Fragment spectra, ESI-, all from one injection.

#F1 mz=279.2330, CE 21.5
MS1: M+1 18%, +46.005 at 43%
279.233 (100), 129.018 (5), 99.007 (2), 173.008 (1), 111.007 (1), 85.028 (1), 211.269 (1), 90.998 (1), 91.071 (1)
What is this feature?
Tentative composition C18H31O2-. RT 341 s.

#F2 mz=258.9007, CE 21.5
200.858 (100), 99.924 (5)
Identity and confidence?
Likely inorganic or metal-containing ion. A better scan would help confirm this. Estimated probability 0.78. RT 341 s.

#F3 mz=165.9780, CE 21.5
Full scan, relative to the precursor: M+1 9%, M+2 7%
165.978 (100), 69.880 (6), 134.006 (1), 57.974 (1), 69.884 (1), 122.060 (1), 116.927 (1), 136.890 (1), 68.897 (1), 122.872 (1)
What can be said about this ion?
Likely inorganic or metal-containing ion. Estimated probability 0.80. RT 341 s.

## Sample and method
Source: Solanum lycopersicum
Instrument: Thermo Q Exactive Plus Orbitrap
Material: roots
Treatment: hypoxia (48 h waterlogging)
Method: C30 reversed phase, negative mode
Extract: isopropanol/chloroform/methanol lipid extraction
Strain: Moneymaker
Sample: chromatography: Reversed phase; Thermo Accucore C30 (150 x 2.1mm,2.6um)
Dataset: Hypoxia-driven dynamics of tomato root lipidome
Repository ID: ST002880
